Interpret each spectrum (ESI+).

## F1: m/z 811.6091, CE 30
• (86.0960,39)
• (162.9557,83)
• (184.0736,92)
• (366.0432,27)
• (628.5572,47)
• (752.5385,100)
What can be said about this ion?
Tentative composition C44H89KN2O6P+. Another ion of the same compound would help confirm this. Eluted at 16.0 min.
Peak assignments: m/z 86.0960 C5H12N+; m/z 162.9557 C2H5KO4P+

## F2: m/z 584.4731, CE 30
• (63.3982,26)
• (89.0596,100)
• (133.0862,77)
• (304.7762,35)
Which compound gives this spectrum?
Likely formula C30H62O9 ([M+NH4]+, ion C30H66NO9+). Eluted at 16.0 min.
Peak assignments: m/z 89.0596 C4H9O2+; m/z 133.0862 C6H13O3+
Structure candidates for C30H62O9 [M+NH4]+, most likely first: 34% CCCCCCCCCCCCCCOCCOCCOCCOCCOCCOCCOCCOCCO; 5% CCCCCCCCOCCOCCOCCOCCOCCOCCOCCOCCOCCCCCC; 5% CCCCCCCOCCOCCOCCOCCOCCOCCOCCOCCOCCCCCCC; 56% something else

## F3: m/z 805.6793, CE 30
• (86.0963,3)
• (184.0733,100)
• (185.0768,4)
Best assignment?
Tentative composition C45H94N2O7P+. Eluted at 16.0 min.
Peak assignments: m/z 184.0733 C5H15NO4P+

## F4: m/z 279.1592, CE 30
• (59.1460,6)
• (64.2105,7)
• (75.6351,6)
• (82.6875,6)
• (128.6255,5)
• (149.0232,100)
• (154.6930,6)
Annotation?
Likely formula C16H22O4 ([M+H]+, ion C16H23O4+). Class: Benzene and substituted derivatives. A better scan would help confirm this. Eluted at 16.0 min.
Peak assignments: m/z 149.0232 C8H5O3+ loss of C8H18O
Structure candidates for C16H22O4 [M+H]+, most likely first: 29% Dibutyl phthalate, CCCCOC(=O)c1ccccc1C(=O)OCCCC; 13% Diisobutyl phthalate, CC(C)COC(=O)c1ccccc1C(=O)OCC(C)C; 3% Octyl hydrogen phthalate, CCCCCCCCOC(=O)c1ccccc1C(=O)O; 55% something else

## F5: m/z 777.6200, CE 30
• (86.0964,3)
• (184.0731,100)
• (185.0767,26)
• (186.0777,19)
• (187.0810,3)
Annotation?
Likely the lipid PC 35:0 (C43H86NO8P, [M+H]+). What was isolated is the M+1 isotope of that ion. Eluted at 16.0 min.

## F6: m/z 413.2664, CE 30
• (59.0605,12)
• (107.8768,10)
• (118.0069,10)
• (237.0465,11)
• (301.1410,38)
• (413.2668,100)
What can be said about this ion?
The ion is C24H38NaO4+. A better scan would help confirm this. Eluted at 16.0 min.

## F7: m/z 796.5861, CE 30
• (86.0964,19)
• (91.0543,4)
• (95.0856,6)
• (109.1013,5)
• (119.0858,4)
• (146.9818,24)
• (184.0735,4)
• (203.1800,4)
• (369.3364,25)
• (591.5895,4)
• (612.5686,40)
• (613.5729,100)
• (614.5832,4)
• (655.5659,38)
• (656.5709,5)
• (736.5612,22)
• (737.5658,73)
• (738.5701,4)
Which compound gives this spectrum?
The ion is C45H83NO8P+. The spectrum may be mixed. Eluted at 16.0 min.

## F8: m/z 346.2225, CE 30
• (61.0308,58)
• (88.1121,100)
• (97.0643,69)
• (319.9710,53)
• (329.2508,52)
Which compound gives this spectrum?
Tentative composition C17H32NO6+. A better scan would help confirm this. Eluted at 16.0 min.
Peak assignments: m/z 88.1121 C5H14N+; m/z 97.0643 C6H9O+
Structure candidates for C17H28O6 [M+NH4]+, most likely first: 11% C=CC(=O)OCCCOCC(C)(C)COCCCOC(=O)C=C; 89% something else

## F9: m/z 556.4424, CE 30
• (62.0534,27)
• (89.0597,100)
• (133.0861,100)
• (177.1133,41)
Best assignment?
[M+NH4]+ of C28H58O9; a weak lead is Octaethylene glycol monododecyl ether, CCCCCCCCCCCCOCCOCCOCCOCCOCCOCCOCCOCCO or something close to it. Class: Organooxygen compounds. The spectrum may be mixed. Eluted at 16.0 min.
Peak assignments: m/z 89.0597 C4H9O2+; m/z 133.0861 C6H13O3+
Structure candidates for C28H58O9 [M+NH4]+, most likely first: 45% Octaethylene glycol monododecyl ether, CCCCCCCCCCCCOCCOCCOCCOCCOCCOCCOCCOCCO; 55% something else

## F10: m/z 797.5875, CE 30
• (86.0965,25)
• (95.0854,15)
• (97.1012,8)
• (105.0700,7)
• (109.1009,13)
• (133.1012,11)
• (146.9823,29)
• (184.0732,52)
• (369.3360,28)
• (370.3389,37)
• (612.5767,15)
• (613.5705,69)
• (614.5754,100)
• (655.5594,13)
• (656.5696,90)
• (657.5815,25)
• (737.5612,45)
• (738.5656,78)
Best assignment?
The ion is C45H83NO8P+. Class: Glycerophospholipids. What was isolated is the M+1 isotope of that ion. Eluted at 16.0 min.

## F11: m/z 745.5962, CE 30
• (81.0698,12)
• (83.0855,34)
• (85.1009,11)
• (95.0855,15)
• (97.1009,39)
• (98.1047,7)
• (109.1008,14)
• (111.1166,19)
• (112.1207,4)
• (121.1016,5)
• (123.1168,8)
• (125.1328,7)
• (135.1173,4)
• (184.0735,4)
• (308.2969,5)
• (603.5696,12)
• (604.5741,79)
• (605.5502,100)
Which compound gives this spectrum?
Tentative composition C42H83NO7P+. What was isolated is the M+1 isotope of that ion. Eluted at 16.0 min.

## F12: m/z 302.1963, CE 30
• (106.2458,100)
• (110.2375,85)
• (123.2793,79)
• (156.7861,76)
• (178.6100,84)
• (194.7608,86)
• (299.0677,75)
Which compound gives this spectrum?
Tentative composition C15H28NO5+. A better scan would help confirm this. Much of the strong signal is not assigned to this ion. Eluted at 16.0 min.

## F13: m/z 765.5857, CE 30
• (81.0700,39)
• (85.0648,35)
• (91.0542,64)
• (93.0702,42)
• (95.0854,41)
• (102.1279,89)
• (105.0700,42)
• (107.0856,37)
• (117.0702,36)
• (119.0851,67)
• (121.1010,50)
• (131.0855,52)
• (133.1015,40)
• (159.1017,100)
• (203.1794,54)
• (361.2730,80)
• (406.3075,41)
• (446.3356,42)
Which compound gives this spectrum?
Tentative composition C48H78NO6+. Class: Glycerolipids. What was isolated is the M+1 isotope of that ion. Eluted at 16.0 min.

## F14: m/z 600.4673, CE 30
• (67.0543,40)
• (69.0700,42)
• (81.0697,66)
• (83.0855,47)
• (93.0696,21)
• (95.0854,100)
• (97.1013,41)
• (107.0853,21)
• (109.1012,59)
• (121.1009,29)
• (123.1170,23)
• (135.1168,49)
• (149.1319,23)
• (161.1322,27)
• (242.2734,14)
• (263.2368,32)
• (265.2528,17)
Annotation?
Likely Polidocanol, CCCCCCCCCCCCOCCOCCOCCOCCOCCOCCOCCOCCOCCO or a close isomer (C30H62O10, [M+NH4]+). Class: Organooxygen compounds. A better scan would help confirm this. Eluted at 16.0 min.
Peak assignments: m/z 67.0543 C5H7+; m/z 69.0700 C5H9+; m/z 81.0697 C6H9+; m/z 83.0855 C6H11+; m/z 93.0696 C7H9+; m/z 95.0854 C7H11+; m/z 97.1013 C7H13+; m/z 107.0853 C8H11+; m/z 109.1012 C8H13+; m/z 121.1009 C9H13+; m/z 123.1170 C9H15+; m/z 135.1168 C10H15+; m/z 149.1319 C11H17+; m/z 161.1322 C12H17+; m/z 263.2368 C18H31O+; m/z 265.2528 C18H33O+
Structure candidates for C30H62O10 [M+NH4]+, most likely first: 82% Polidocanol, CCCCCCCCCCCCOCCOCCOCCOCCOCCOCCOCCOCCOCCO; 18% something else

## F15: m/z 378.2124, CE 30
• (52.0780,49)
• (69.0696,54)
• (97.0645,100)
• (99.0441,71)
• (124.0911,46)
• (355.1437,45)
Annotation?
Likely formula C17H28O8 ([M+NH4]+, ion C17H32NO8+). A better scan would help confirm this. Eluted at 16.0 min.
Peak assignments: m/z 69.0696 C5H9+; m/z 97.0645 C6H9O+; m/z 99.0441 C5H7O2+
Structure candidates for C17H28O8 [M+NH4]+, most likely first: 34% C(OCC(COCC1CO1)(COCC1CO1)COCC1CO1)C1CO1; 5% CCC(=O)OCC(COC(=O)CC)(COC(=O)CC)COC(=O)CC; 61% something else

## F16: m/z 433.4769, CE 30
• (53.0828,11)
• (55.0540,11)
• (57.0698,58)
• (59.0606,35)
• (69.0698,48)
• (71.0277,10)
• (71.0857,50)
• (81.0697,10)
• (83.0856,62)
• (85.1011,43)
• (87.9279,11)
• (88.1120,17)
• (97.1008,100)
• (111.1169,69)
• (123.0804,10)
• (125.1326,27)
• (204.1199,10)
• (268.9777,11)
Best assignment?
By mass alone: 125.1326 C9H17+, 123.0804 C8H11O+, 111.1169 C8H15+, 97.1008 C7H13+, 88.1120 C5H14N+, 85.1011 C6H13+, 83.0856 C6H11+, 81.0697 C6H9+, 71.0857 C5H11+, 69.0698 C5H9+, 59.0606 C2H7N2+, 57.0698 C4H9+, 55.0540 C4H7+. Eluted at 16.0 min.

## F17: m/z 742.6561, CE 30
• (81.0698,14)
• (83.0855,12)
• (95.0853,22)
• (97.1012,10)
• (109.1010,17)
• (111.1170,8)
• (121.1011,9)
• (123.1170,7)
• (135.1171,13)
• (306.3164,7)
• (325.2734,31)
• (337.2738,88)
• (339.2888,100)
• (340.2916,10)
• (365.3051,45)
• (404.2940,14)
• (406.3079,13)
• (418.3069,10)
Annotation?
Ranked ion formulas (unconfirmed): C44H88NO7+ (85% of fragment height). If C44H88NO7+: main product ions: 365.3051 C23H41O3+, 339.2888 C21H39O3+, 337.2738 C21H37O3+, 325.2734 C20H37O3+, 135.1171 C10H15+, 123.1170 C9H15+, 121.1011 C9H13+, 111.1170 C8H15+, 109.1010 C8H13+, 97.1012 C7H13+, 95.0853 C7H11+, 83.0855 C6H11+, 81.0698 C6H9+. The spectrum may be mixed. Eluted at 16.0 min.

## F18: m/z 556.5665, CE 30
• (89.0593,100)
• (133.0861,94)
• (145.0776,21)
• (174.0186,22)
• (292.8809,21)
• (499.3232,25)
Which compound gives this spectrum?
Tentative composition C35H74NO3+. A better scan would help confirm this. Eluted at 16.0 min.
Structure candidates for C35H70O3 [M+NH4]+, most likely first: 7% 35-hydroxypentatriacontanoic acid, O=C(O)CCCCCCCCCCCCCCCCCCCCCCCCCCCCCCCCCCO; 3% CCCCCCCCCCCCCCCCC(O)C(C)CC(C)CC(C)CC(C)CC(C)CC(C)C(=O)O (in silico); 90% something else

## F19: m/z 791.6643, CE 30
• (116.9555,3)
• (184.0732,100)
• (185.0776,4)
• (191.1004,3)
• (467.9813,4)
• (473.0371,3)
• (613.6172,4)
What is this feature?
Likely the lipid PC O-36:1 (C44H88NO7P, [M+NH4]+). Eluted at 16.0 min.
Peak assignments: m/z 184.0732 C5H15NO4P+

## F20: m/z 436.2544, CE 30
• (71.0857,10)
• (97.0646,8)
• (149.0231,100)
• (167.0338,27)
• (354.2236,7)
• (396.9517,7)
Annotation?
By mass alone: 97.0646 C6H9O+, 71.0857 C5H11+. The spectrum may be mixed. Eluted at 16.0 min.

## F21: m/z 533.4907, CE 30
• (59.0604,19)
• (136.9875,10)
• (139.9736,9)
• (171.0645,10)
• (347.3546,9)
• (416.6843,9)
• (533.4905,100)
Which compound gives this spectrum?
Tentative composition C33H66NaO3+. Another ion of the same compound would help confirm this. Eluted at 16.0 min.

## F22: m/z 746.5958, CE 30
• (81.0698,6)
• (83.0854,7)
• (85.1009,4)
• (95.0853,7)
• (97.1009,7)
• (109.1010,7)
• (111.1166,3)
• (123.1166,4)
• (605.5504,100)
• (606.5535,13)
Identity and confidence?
By mass alone: 109.1010 C8H13+, 97.1009 C7H13+, 95.0853 C7H11+, 83.0854 C6H11+, 81.0698 C6H9+. The spectrum may be mixed. Eluted at 16.0 min.

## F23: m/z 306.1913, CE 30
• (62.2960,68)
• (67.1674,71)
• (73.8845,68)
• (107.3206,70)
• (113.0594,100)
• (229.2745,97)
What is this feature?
Tentative composition C14H28NO6+. Another ion of the same compound would help confirm this. Much of the strong signal is not assigned to this ion. Eluted at 16.0 min.

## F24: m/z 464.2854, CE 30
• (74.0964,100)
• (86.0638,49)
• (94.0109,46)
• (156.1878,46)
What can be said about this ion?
Tentative composition C22H42NO9+. Another ion of the same compound would help confirm this. The spectrum may be mixed. Eluted at 16.1 min.
Peak assignments: m/z 74.0964 C4H12N+

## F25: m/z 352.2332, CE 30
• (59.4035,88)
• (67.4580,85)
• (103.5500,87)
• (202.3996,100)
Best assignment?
Tentative composition C16H34NO7+. Another ion of the same compound would help confirm this. Much of the strong signal is not assigned to this ion. Eluted at 16.1 min.

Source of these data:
Species: Caenorhabditis elegans
Instrument: Thermo Orbitrap ID-X Tribrid
Method: positive mode lipidomics, C18
Medium: NGM plates with OP50, 51 mM NaCl
Material: whole worms (day 1 adults)
Genotype: wild type
Time: day 1 adult
Sample: chromatography: Reversed phase; Thermo Accucore Vanquish C18+ UHPLC (100 x 2.1mm, 1.5um)
Title: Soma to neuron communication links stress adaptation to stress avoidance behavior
